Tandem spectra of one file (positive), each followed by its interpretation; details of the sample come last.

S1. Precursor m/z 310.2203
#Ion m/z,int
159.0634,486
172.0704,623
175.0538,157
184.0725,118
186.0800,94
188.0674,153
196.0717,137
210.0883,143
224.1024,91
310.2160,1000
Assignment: Best ion formula, uncertain: C21H28NO+. This scan alone may not settle the call. Much of the strong signal is not assigned to this ion. Elutes at 5.0 min.

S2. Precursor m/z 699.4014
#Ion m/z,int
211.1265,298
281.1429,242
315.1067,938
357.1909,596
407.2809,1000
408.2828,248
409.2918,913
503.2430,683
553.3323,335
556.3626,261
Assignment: Likely formula C34H60O13 ([M+Na]+, ion C34H60NaO13+). This scan alone may not settle the call. (p = 0.74). Elutes at 5.2 min.
Peaks: 553.3323: C28H50NaO9+ (C6H10O4 lost)

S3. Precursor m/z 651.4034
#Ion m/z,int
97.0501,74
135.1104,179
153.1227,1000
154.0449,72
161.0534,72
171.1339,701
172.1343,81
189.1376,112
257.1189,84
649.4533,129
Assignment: Best ion formula, uncertain: C32H59O13+. This scan alone may not settle the call. Much of the strong signal is not assigned to this ion. Elutes at 5.3 min.

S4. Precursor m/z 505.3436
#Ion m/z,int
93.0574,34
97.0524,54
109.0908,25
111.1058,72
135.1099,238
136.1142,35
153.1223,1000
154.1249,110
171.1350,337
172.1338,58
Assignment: Best ion formula, uncertain: C26H49O9+. This scan alone may not settle the call. Much of the strong signal is not assigned to this ion. Elutes at 5.3 min.

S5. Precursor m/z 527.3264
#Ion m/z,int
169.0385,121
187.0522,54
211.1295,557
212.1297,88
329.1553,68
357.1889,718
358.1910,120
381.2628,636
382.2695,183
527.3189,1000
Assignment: [M+Na]+ of C26H48O9; probably Rha-C10-C10, CCCCCCCC(CC(=O)O)OC(=O)CC(CCCCCCC)OC1OC(C)C(O)C(O)C1O or a near isomer. (p = 0.78). Elutes at 5.3 min.
Candidates for C26H48O9 [M+Na]+, with the chance of each: Rha-C10-C10, CCCCCCCC(CC(=O)O)OC(=O)CC(CCCCCCC)OC1OC(C)C(O)C(O)C1O 78% | not listed 22%
Peaks: 527.3189: precursor | 329.1553: C14H26NaO7+ (C12H22O2 lost) | 211.1295: C10H20NaO3+

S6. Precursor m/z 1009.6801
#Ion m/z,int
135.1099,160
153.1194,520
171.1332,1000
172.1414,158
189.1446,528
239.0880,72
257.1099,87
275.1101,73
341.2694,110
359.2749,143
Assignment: Best ion formula, uncertain: C52H97O18+. Another ion of the same compound would help confirm this. Much of the strong signal is not assigned to this ion. Elutes at 5.3 min.

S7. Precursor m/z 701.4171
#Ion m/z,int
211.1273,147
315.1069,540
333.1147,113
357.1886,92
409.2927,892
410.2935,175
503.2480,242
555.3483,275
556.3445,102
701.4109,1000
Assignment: Tentatively CCCCCCCCCC(CC(=O)O)OC(=O)CC(CCCCCCC)OC1OC(C)C(O)C(O)C1OC1OC(C)C(O)C(O)C1O or a related isomer (C34H62O13, [M+Na]+). (p = 0.52). Elutes at 5.4 min.
Candidates for C34H62O13 [M+Na]+, with the chance of each: CCCCCCCCCC(CC(=O)O)OC(=O)CC(CCCCCCC)OC1OC(C)C(O)C(O)C1OC1OC(C)C(O)C(O)C1O 38% | not listed 62%
Peaks: 701.4109: precursor | 555.3483: C28H52NaO9+ (C6H10O4 lost)

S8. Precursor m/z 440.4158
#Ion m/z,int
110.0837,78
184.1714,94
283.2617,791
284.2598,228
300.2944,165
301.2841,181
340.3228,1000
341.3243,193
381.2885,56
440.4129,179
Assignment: Likely formula C27H53NO3 ([M+H]+, ion C27H54NO3+). (p = 0.85). Elutes at 5.6 min.
Candidates for C27H53NO3 [M+H]+, with the chance of each: CCCCCCCCCCCCCCCC(=O)OCCN1C(C)(C)CC(O)CC1(C)C (in silico) 22% | not listed 78%
Peaks: 440.4129: precursor | 340.3228: C21H42NO2+ (C6H12O lost) | 284.2598: C17H34NO2+ (C10H20O lost) | 283.2617: C18H35O2+ (C9H19NO lost) | 184.1714: C11H22NO+

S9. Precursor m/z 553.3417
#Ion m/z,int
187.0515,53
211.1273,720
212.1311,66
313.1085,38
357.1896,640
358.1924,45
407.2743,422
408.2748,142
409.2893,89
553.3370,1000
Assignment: Likely formula C28H50O9 ([M+Na]+, ion C28H50NaO9+). (p = 0.95). Elutes at 5.6 min.
Candidates for C28H50O9 [M+Na]+, with the chance of each: CCCCCCC=CCC(CC(=O)OC(CCCCCCC)CC(=O)O)OC1OC(C)C(O)C(O)C1O 12% | CCCCCCCC=CC(CC(=O)O)OC(=O)CC(CCCCCCC)OC1OC(C)C(O)C(O)C1O (in silico) 11% | not listed 77%
Peaks: 553.3370: precursor | 409.2893: C22H42NaO5+ (C6H8O4 lost) | 407.2743: C22H40NaO5+ (C6H10O4 lost)

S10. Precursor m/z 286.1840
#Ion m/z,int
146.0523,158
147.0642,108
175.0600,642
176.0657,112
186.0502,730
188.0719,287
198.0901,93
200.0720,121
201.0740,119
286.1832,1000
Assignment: Likely calcium adduct ion: CaC15H29NNa+. (p = 0.79). Elutes at 5.8 min.

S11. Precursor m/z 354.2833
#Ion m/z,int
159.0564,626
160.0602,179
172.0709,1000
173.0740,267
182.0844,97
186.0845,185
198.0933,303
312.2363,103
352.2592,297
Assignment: Best ion formula, uncertain: C24H36NO+. This scan alone may not settle the call. Elutes at 5.8 min.

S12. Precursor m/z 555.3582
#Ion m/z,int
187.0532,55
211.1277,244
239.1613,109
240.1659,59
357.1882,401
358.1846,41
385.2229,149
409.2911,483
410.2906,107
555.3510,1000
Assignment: Tentatively CCCCCCCCCC(CC(=O)O)OC(=O)CC(CCCCCCC)OC1OC(C)C(O)C(O)C1O or a related isomer (C28H52O9, [M+Na]+). Likely class: Fatty Acyls. (p = 0.51). Elutes at 5.8 min.
Candidates for C28H52O9 [M+Na]+, with the chance of each: CCCCCCCCCC(CC(=O)O)OC(=O)CC(CCCCCCC)OC1OC(C)C(O)C(O)C1O 41% | CCCCCCCCCC(CC(=O)OC(CCCCCCC)CC(=O)O)OC1OC(C)C(O)C(O)C1O 14% | not listed 45%
Peaks: 555.3510: precursor | 409.2911: C22H42NaO5+ (C6H10O4 lost)

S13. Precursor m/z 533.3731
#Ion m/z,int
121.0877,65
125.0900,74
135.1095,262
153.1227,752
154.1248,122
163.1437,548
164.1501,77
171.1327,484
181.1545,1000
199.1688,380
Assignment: Best ion formula, uncertain: C28H53O9+. This scan alone may not settle the call. Much of the strong signal is not assigned to this ion. Elutes at 5.8 min.

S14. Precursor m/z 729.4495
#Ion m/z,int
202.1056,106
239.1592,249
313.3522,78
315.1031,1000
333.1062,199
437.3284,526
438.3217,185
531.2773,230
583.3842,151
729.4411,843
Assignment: Likely formula C36H66O13 ([M+Na]+, ion C36H66NaO13+). This scan alone may not settle the call. (p = 0.78). Elutes at 5.9 min.
Candidates for C36H66O13 [M+Na]+, with the chance of each: CCCCCCCCCCCC(CC(=O)OC(CCCCCCC)CC(=O)O)OC1OC(C)C(O)C(O)C1OC1OC(C)C(O)C(O)C1O (in silico) 14% | not listed 86%
Peaks: 729.4411: precursor | 239.1592: C12H24NaO3+

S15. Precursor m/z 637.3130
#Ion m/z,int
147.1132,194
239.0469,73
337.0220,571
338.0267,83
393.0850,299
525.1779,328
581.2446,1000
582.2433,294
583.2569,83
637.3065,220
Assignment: Best ion formula, uncertain: C33H51O8P2+. (p = 0.58). Elutes at 6.3 min.
Candidates for C33H50O8P2 [M+H]+, with the chance of each: CC(C)(C)c1ccc(OP2(=O)OCC3(CO2)COP(=O)(Oc2ccc(C(C)(C)C)cc2C(C)(C)C)OC3)c(C(C)(C)C)c1 47% | not listed 53%
Peaks: 637.3065: precursor | 583.2569: C29H45O8P2+ (C4H6 lost) | 581.2446: C29H43O8P2+ (C4H8 lost) | 525.1779: C25H35O8P2+ (C8H16 lost) | 393.0850: C15H23O8P2+

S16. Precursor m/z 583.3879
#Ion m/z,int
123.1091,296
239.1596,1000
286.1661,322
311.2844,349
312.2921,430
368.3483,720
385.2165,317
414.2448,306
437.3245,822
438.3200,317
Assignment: Likely formula C30H56O9 ([M+Na]+, ion C30H56NaO9+). This scan alone may not settle the call. (p = 0.88). Elutes at 6.4 min.
Candidates for C30H56O9 [M+Na]+, with the chance of each: CCCCCCCCCC(CC(=O)O)OC(=O)CC(CCCCCCCCC)OC1OC(C)C(O)C(O)C1O 40% | not listed 60%
Peaks: 437.3245: C24H46NaO5+ (C6H10O4 lost) | 385.2165: C18H34NaO7+ (C12H22O2 lost) | 239.1596: C12H24NaO3+

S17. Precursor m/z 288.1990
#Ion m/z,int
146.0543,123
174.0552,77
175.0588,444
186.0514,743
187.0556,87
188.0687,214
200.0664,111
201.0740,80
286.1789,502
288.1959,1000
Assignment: Best ion formula, uncertain: C18H26NO2+. This scan alone may not settle the call. Elutes at 6.5 min.

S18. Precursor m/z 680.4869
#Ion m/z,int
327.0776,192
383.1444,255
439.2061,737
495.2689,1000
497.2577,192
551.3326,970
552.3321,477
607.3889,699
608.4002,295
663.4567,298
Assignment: Likely Tris(2,4-di-tert-butylphenyl)phosphate, CC(C)(C)c1ccc(OP(=O)(Oc2ccc(C(C)(C)C)cc2C(C)(C)C)Oc2ccc(C(C)(C)C)cc2C(C)(C)C)c(C(C)(C)C)c1 (C42H63O4P, [M+NH4]+). Likely class: Organic phosphoric acids and derivatives. (p = 0.82). Elutes at 7.0 min.
Candidates for C42H63O4P [M+NH4]+, with the chance of each: Tris(2,4-di-tert-butylphenyl)phosphate, CC(C)(C)c1ccc(OP(=O)(Oc2ccc(C(C)(C)C)cc2C(C)(C)C)Oc2ccc(C(C)(C)C)cc2C(C)(C)C)c(C(C)(C)C)c1 82% | not listed 18%
Peaks: 663.4567: C42H64O4P+ (NH3 lost) | 607.3889: C38H56O4P+ (C4H11N lost) | 551.3326: C34H48O4P+ (C8H19N lost) | 495.2689: C30H40O4P+ (C12H27N lost) | 439.2061: C26H32O4P+ | 383.1444: C22H24O4P+

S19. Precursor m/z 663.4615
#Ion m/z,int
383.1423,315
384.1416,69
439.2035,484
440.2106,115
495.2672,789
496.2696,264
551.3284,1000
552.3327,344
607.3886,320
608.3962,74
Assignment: Likely Tris(2,4-di-tert-butylphenyl)phosphate, CC(C)(C)c1ccc(OP(=O)(Oc2ccc(C(C)(C)C)cc2C(C)(C)C)Oc2ccc(C(C)(C)C)cc2C(C)(C)C)c(C(C)(C)C)c1 (C42H63O4P, [M+H]+). (p = 0.83). Elutes at 7.1 min.
Candidates for C42H63O4P [M+H]+, with the chance of each: Tris(2,4-di-tert-butylphenyl)phosphate, CC(C)(C)c1ccc(OP(=O)(Oc2ccc(C(C)(C)C)cc2C(C)(C)C)Oc2ccc(C(C)(C)C)cc2C(C)(C)C)c(C(C)(C)C)c1 83% | not listed 17%
Peaks: 607.3886: C38H56O4P+ (C4H8 lost) | 551.3284: C34H48O4P+ (C8H16 lost) | 495.2672: C30H40O4P+ (C12H24 lost) | 439.2035: C26H32O4P+ | 383.1423: C22H24O4P+

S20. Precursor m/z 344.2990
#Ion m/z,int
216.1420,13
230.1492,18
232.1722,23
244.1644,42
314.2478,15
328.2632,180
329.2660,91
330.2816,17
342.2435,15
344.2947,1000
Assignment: Best ion formula, uncertain: C23H38NO+. This scan alone may not settle the call. (p = 0.61). Elutes at 7.3 min.
Peaks: 344.2947: precursor | 330.2816: C22H36NO+ (CH2 lost) | 328.2632: C22H34NO+ (CH4 lost) | 314.2478: C21H32NO+ (C2H6 lost) | 232.1722: C15H22NO+ (C8H16 lost)

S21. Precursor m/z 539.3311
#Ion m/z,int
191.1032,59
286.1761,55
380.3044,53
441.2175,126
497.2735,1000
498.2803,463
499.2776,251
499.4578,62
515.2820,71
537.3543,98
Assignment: Best ion formula, uncertain: C31H49NaO4P+. Another ion of the same compound would help confirm this. (p = 0.62). Elutes at 7.3 min.
Peaks: 497.2735: C28H43NaO4P+ (C3H6 lost) | 441.2175: C24H35NaO4P+ (C7H14 lost)

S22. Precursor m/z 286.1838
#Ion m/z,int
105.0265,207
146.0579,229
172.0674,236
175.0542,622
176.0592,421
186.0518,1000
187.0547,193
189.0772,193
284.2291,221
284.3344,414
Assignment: Best ion formula, uncertain: C18H24NO2+. This scan alone may not settle the call. Elutes at 7.5 min.

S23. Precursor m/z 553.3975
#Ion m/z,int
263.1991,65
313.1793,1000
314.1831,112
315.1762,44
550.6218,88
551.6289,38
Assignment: Likely formula C30H58O5S ([M+Na]+, ion C30H58NaO5S+). (p = 0.70). Elutes at 7.6 min.
Candidates for C30H58O5S [M+Na]+, with the chance of each: Didodecyl 3,3'-sulphinylbispropionate, CCCCCCCCCCCCOC(=O)CC[S+]([O-])CCC(=O)OCCCCCCCCCCCC 37% | not listed 63%
Peaks: 313.1793: C15H30NaO3S+

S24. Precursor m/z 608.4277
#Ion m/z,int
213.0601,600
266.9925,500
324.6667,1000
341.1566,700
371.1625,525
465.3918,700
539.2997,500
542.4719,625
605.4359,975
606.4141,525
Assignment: Best ion formula, uncertain: C36H60NNaO3P+. Another ion of the same compound would help confirm this. Elutes at 8.0 min.

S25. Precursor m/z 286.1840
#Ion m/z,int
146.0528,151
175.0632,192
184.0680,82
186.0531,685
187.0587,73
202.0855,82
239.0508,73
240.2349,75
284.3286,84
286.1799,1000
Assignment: Likely formula C18H23NO2 ([M+H]+, ion C18H24NO2+). This scan alone may not settle the call. (p = 0.77). Elutes at 8.4 min.
Candidates for C18H23NO2 [M+H]+, with the chance of each: 1-hydroxy-2-(non-1-en-1-yl)quinolin-4-one, CCCCCCCC=Cc1cc(=O)c2ccccc2n1O 23% | CCCCCCCC=Cc1[nH]c2ccccc2c(=O)c1O (in silico) 7% | not listed 70%
Peaks: 286.1799: precursor | 202.0855: C12H12NO2+ (C6H12 lost) | 186.0531: C11H8NO2+ (C7H16 lost)

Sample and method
Organism: Pseudomonas aeruginosa
Instrument: microTOF LC
This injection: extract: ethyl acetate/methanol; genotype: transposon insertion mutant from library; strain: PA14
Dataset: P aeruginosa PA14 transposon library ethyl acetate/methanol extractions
